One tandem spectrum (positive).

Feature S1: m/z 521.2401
mz 129.1023 intensity 63 assignment C6H13N2O+ | mz 136.0757 intensity 45 assignment C8H10NO+ | mz 141.0659 intensity 35 | mz 147.1129 intensity 49 assignment C6H15N2O2+ | mz 150.0586 intensity 74 |
mz 158.0928 intensity 36 | mz 159.1130 intensity 53 assignment C7H15N2O2+ | mz 169.0611 intensity 122 assignment C7H9N2O3+ | mz 186.0876 intensity 1000 assignment C7H12N3O3+ | mz 187.0906 intensity 45 |
mz 187.1080 intensity 119 assignment C8H15N2O3+ | mz 235.1443 intensity 58 assignment C13H19N2O2+ | mz 237.0908 intensity 111 assignment C16H13O2+ | mz 240.1344 intensity 79 assignment C11H18N3O3+ | mz 257.1606 intensity 67 assignment C11H21N4O3+ |
mz 260.1975 intensity 140 | mz 261.1238 intensity 323 assignment C14H17N2O3+ | mz 263.1392 intensity 124 assignment C14H19N2O3+ | mz 285.1562 intensity 158 assignment C12H21N4O4+ | mz 327.1665 intensity 43 assignment C14H23N4O5+ |
mz 337.1511 intensity 31 | mz 355.1617 intensity 42 assignment C15H23N4O6+ | mz 372.1890 intensity 58
What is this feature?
Tentatively cyclo(tyrosyl-prolyl), O=C1NC(Cc2ccc(O)cc2)C(=O)N2CCCC12 or a related isomer (C14H16N2O3, [2M+H]+). This ion alone may not settle the call. Estimated probability 0.68. RT 1.6 min.

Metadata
Organism: Lysobacter sp. YR284
Acquired on: Q Exactive
Medium: R2A
Method: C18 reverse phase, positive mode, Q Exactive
Strain: Lysobacter sp. YR284
Material: culture supernatant
Extract: methanol-water (1:1)
Study: Populus trees 153 microbial isolates
Keywords: Populus tree, Plant-microbiome
